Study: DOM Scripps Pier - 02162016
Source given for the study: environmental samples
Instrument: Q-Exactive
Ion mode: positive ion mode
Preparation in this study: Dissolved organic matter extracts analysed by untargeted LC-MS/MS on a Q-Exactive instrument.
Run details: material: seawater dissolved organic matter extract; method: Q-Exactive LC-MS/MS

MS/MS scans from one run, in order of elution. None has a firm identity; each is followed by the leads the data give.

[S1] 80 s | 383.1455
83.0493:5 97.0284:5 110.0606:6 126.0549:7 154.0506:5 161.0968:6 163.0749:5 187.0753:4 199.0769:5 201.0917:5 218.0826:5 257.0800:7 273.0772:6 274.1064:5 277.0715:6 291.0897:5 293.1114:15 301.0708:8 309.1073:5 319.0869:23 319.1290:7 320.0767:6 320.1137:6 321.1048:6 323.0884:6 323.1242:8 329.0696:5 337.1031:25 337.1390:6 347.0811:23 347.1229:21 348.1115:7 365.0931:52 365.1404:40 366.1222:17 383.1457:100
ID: Losses from the precursor: C2H6O to 337.1031, C2H4O2 to 323.1242, CH2O2 + H2O to 319.1290. By mass alone: 154.0506 C7H8NO3+, 126.0549 C6H8NO2+, 110.0606 C6H8NO+, 97.0284 C5H5O2+, 83.0493 C5H7O+. No confident formula. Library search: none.

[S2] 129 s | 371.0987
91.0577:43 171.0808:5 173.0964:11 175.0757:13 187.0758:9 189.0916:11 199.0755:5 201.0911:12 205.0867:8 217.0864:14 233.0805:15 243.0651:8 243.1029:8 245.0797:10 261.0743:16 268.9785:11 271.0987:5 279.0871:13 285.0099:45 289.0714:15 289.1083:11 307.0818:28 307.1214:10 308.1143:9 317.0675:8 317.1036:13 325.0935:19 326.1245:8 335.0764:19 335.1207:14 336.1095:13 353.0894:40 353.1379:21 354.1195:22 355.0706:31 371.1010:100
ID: Losses from the precursor: H2O to 353.0894, CH2O2 to 325.0935, 3 H2O to 317.0675, CH2O2 + H2O to 307.0818. No confident formula. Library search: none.

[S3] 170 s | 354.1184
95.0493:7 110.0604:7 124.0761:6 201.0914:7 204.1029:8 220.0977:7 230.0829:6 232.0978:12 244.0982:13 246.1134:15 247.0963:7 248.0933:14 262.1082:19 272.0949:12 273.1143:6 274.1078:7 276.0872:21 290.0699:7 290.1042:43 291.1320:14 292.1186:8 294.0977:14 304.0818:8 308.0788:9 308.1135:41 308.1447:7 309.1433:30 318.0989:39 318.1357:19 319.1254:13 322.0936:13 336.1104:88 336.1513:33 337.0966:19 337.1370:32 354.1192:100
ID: Best ion formula, uncertain: C16H20NO8+.

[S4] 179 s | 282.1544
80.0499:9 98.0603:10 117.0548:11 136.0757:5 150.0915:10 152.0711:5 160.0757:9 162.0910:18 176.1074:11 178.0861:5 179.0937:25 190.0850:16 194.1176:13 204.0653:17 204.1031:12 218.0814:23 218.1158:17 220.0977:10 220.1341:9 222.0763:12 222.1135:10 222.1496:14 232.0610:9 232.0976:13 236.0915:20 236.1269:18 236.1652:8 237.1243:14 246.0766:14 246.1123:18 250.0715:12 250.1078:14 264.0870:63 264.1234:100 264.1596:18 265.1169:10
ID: By mass alone: 117.0548 C5H9O3+, 98.0603 C5H8NO+, 80.0499 C5H6N+. No confident formula. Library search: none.

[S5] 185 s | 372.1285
103.0391:54[C4H7O3+] 133.0862:20[C6H13O3+] 172.0976:43[C8H14NO3+] 173.0970:27[C12H13O+] 201.0904:19[C13H13O2+] 217.0866:19[C13H13O3+] 227.1072:21[C15H15O2+] 229.0866:21[C14H13O3+] 245.0809:26[C14H13O4+] 247.0967:20[C14H15O4+] 262.1101:25 263.0917:25[C14H15O5+] 273.1122:36 290.1056:31 291.0890:46 291.1186:47 294.0981:27[C14H16NO6+ (loss of C2H6O3)] 301.1078:27 308.1146:37[C15H18NO6+ (loss of CH2O2 + H2O)] 309.0975:36[C15H17O7+ (loss of CH5NO2)] 309.1360:24 318.0965:17[C16H16NO6+ (loss of 3 H2O)] 319.0823:44[C16H15O7+ (loss of 2 H2O + NH3)] 319.1179:76 319.1538:15 326.1254:25 336.0705:18 336.1093:57[C16H18NO7+ (loss of 2 H2O)] 336.1467:17 337.0919:86[C16H17O8+ (loss of H2O + NH3)] 337.1291:100 340.1054:25 354.1180:73[C16H20NO8+ (loss of H2O)] 354.1563:33 355.0999:47 355.1413:60
ID: Ion formula C16H22NO9+; adduct and structure open. Estimated probability 1.00.

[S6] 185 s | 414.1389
99.0441:14[C5H7O2+] 111.0441:28[C6H7O2+] 139.0396:14[C7H7O3+] 155.0341:25[C7H7O4+] 159.0809:14[C11H11O+] 169.0498:39[C8H9O4+] 173.0965:15[C12H13O+] 203.0699:14[C12H11O3+] 215.1080:14 227.1077:23[C15H15O2+] 229.0867:14[C14H13O3+] 243.1017:35[C15H15O3+] 261.1140:14 287.0920:25[C16H15O5+] 304.1216:14 305.1029:29[C16H17O6+] 315.0865:44[C17H15O6+ (loss of CH9NO4)] 315.1229:39 332.1181:14 333.0970:63[C17H17O7+ (loss of CH7NO3)] 333.1339:37 343.1183:41 350.0895:15 350.1274:28 351.1090:62[C17H19O8+ (loss of CH5NO2)] 351.1411:14 361.0914:64[C18H17O8+ (loss of 2 H2O + NH3)] 361.1287:67 378.1196:43[C18H20NO8+ (loss of 2 H2O)] 379.0984:100 379.1471:54 382.1148:14[C17H20NO9+ (loss of CH4O)] 396.1276:61 396.1683:36 397.1134:40[C18H21O10+ (loss of NH3)] 397.1589:50
ID: Best ion formula, uncertain: C18H24NO10+. Estimated probability 0.52.

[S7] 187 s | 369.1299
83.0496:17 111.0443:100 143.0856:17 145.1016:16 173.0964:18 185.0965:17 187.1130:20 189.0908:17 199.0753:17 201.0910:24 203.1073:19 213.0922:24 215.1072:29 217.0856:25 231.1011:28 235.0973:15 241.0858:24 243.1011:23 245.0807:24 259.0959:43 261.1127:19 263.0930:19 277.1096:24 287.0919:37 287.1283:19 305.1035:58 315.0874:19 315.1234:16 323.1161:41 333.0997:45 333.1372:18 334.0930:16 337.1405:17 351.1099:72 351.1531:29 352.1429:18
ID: Losses from the precursor: H2O + NH3 to 334.0930. By mass alone: 145.1016 C11H13+, 143.0856 C11H11+, 111.0443 C6H7O2+, 83.0496 C5H7O+. No confident formula. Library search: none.

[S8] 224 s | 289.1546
229.1342:10[C14H17N2O+ (loss of C2H4O2)] 257.1286:100[C15H17N2O2+ (loss of CH4O)] 271.1078:15 289.1558:39[precursor]
ID: Tentatively COC(=O)c1ccc(C)cc1C1=NC(C)(C(C)C)C(=O)N1 (C16H20N2O3, [M+H]+). Estimated probability 0.62.
Possible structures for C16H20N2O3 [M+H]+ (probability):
- COC(=O)c1ccc(C)cc1C1=NC(C)(C(C)C)C(=O)N1 0.62
- Imazamethabenz methyl (meta), COC(=O)c1cc(C)ccc1C1=NC(C)(C(C)C)C(=O)N1 0.16
- Rollipyrrole, C=CC1=C(C)C(=O)NC1(C=C1NC(=O)C(CC)=C1C)OC 0.06
- CCC1=C(C)C(=O)NC1=Cc1[nH]c(C)c(C(=O)OC)c1C 0.04
- none of these 0.12

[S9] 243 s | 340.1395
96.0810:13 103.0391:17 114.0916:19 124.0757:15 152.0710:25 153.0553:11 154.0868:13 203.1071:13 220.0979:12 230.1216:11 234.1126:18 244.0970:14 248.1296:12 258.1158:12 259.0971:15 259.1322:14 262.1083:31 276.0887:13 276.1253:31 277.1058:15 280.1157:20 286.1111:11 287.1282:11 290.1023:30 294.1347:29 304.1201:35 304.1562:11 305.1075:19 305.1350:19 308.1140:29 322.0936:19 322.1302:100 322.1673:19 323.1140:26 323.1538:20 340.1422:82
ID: Losses from the precursor: NH3 to 323.1140, H2O to 322.1302, CH4O to 308.1140, CH2O2 to 294.1347. By mass alone: 154.0868 C8H12NO2+, 153.0553 C8H9O3+, 152.0710 C8H10NO2+, 124.0757 C7H10NO+, 114.0916 C6H12NO+, 103.0391 C4H7O3+, 96.0810 C6H10N+. No confident formula. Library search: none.

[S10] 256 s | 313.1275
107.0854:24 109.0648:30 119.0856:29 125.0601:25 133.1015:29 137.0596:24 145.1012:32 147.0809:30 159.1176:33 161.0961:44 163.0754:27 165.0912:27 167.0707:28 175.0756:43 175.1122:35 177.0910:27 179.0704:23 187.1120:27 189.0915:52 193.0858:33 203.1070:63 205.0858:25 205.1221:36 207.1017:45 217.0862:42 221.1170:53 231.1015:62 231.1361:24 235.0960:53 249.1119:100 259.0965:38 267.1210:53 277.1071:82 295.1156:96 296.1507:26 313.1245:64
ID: Losses from the precursor: 2 H2O to 277.1071, 3 H2O to 259.0965, CH2O2 + H2O to 249.1119, C6H10O4 to 167.0707. By mass alone: 159.1176 C12H15+, 145.1012 C11H13+, 133.1015 C10H13+, 125.0601 C7H9O2+, 119.0856 C9H11+, 109.0648 C7H9O+, 107.0854 C8H11+. No confident formula. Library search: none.

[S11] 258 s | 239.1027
93.0701:2[C7H9+] 95.0493:3[C6H7O+] 105.0701:4[C8H9+] 119.0856:4[C9H11+] 123.0805:4[C8H11O+] 133.0653:3[C9H9O+] 133.1014:4[C10H13+] 135.0804:3[C9H11O+] 137.0599:3[C8H9O2+] 137.0964:2[C9H13O+] 147.0553:2[C8H7N2O+ (loss of C3H8O3)] 147.0809:5[C10H11O+ (loss of CH4N2O3)] 149.0964:2[C10H13O+ (loss of CH2N2O3)] 151.0757:4[C9H11O2+ (loss of C2H4N2O2)] 161.0600:3[C10H9O2+ (loss of CH6N2O2)] 161.0714:21[C9H9N2O+ (loss of C2H6O3)] 161.0951:4 163.0756:4 165.0909:3[C10H13O2+ (loss of CH2N2O2)] 175.0753:5 175.1120:4 179.0677:4 179.0837:6 179.1061:6 180.0889:3[C9H12N2O2+•] 181.0982:2[C9H13N2O2+ (loss of C2H2O2)] 189.0675:4 193.0862:5 193.1024:3 193.1222:3 203.1067:4 207.0781:11 207.1147:2 221.0934:9 221.1188:7 239.1038:100[precursor]
ID: C11H15N2O4+; most likely C11H14N2O4 as [M+H]+. No structure assigned. Estimated probability 0.85.

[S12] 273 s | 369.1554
147.0806:34[C10H11O+] 151.0578:47 157.1015:38[C12H13+] 161.0964:32[C11H13O+] 163.0755:34[C10H11O2+] 173.0965:39[C12H13O+] 175.0755:34[C11H11O2+] 189.0913:32[C12H13O2+] 199.1117:41[C14H15O+] 203.1065:44[C13H15O2+] 209.0998:41 213.0918:31 217.0862:45[C13H13O3+] 217.1221:38[C14H17O2+] 227.1077:45[C15H15O2+] 231.1020:51[C14H15O3+] 241.1222:47[C16H17O2+] 245.1170:53[C15H17O3+] 259.0976:37[C15H15O4+] 259.1333:58[C16H19O3+] 263.1267:39 269.1180:37[C17H17O3+] 273.1127:35[C16H17O4+ (loss of C2H8O4)] 277.1081:35[C15H17O5+ (loss of C3H8O3)] 287.1285:87[C17H19O4+ (loss of CH6O4)] 291.1243:39[C16H19O5+ (loss of C2H6O3)] 305.1026:56[C16H17O6+ (loss of C2H8O2)] 305.1392:85[C17H21O5+ (loss of CH2O2 + H2O)] 315.1236:41[C18H19O5+ (loss of 3 H2O)] 323.1169:39 323.1506:39[C17H23O6+ (loss of CH2O2)] 333.0974:36 333.1343:100[C18H21O6+ (loss of 2 H2O)] 351.1076:47 351.1467:93 352.1427:35
ID: C18H25O8+; most likely C18H24O8 as [M+H]+. No structure assigned. Estimated probability 0.86.

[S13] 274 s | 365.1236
157.1016:19[C12H13+] 159.0804:17[C11H11O+] 171.1169:22[C13H15+] 173.0965:21[C12H13O+] 185.0963:16[C13H13O+] 199.1116:20[C14H15O+] 213.0915:22[C14H13O2+] 213.1272:19[C15H17O+] 215.1064:20[C14H15O2+] 227.1073:21[C15H15O2+] 229.1222:17[C15H17O2+] 231.1009:16[C14H15O3+] 241.0858:16[C15H13O3+] 241.1222:21[C16H17O2+] 245.1161:17 255.1015:25[C16H15O3+] 255.1381:29 257.1159:17 259.1317:18 269.1175:16[C17H17O3+ (loss of CH4O5)] 273.1134:29[C16H17O4+ (loss of C2H4O4)] 283.0968:19[C17H15O4+ (loss of CH6O4)] 283.1328:31 287.0931:17[C16H15O5+ (loss of C2H6O3)] 287.1294:21[C17H19O4+ (loss of CH2O4)] 301.1082:40[C17H17O5+ (loss of CH2O2 + H2O)] 301.1438:47 305.1043:16 319.1183:32[C17H19O6+ (loss of CH2O2)] 319.1562:34 329.1019:19[C18H17O6+ (loss of 2 H2O)] 329.1390:33 333.1443:20 347.1138:44[C18H19O7+ (loss of H2O)] 347.1526:56 365.1234:100[precursor]
ID: Best ion formula, uncertain: C18H21O8+. Estimated probability 0.85.

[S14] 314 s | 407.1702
89.0600:18[C4H9O2+] 93.0701:15[C7H9+] 107.0858:16[C8H11+] 119.0857:17[C9H11+] 147.0806:17[C10H11O+] 173.0967:24[C12H13O+] 183.1172:17[C14H15+] 185.0962:20[C13H13O+] 187.1119:16[C13H15O+] 199.1119:16[C14H15O+] 211.1125:16[C15H15O+] 215.1073:19[C14H15O2+] 227.1063:19[C15H15O2+] 241.1223:18[C16H17O2+] 255.1386:18[C17H19O2+] 265.1223:16[C18H17O2+] 269.1175:23[C17H17O3+] 279.1378:17[C19H19O2+] 283.1333:23[C18H19O3+] 287.1284:16[C17H19O4+] 297.1482:28[C19H21O3+] 301.1434:21[C18H21O4+] 311.1284:17[C19H19O4+ (loss of C2H8O4)] 315.1230:16[C18H19O5+ (loss of C3H8O3)] 315.1598:30[C19H23O4+ (loss of C2H4O4)] 325.1432:36[C20H21O4+ (loss of CH6O4)] 329.1396:17[C19H21O5+ (loss of C2H6O3)] 343.1184:23[C19H19O6+ (loss of C2H8O2)] 343.1547:51[C20H23O5+ (loss of CH2O2 + H2O)] 347.1535:19 361.1230:21 361.1678:36 371.1486:44[C21H23O6+ (loss of 2 H2O)] 389.1227:20 389.1625:65 407.1721:100[precursor]
ID: C21H27O8+; most likely C21H26O8 as [M+H]+. No structure assigned. Estimated probability 0.87.

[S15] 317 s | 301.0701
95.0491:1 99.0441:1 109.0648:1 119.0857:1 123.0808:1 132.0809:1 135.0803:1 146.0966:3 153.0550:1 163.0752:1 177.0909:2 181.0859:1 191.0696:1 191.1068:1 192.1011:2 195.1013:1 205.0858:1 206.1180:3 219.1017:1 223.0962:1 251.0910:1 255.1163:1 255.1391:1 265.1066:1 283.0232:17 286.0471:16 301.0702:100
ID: Best ion formula, uncertain: C16H13O6+. The call may need more than this one scan.
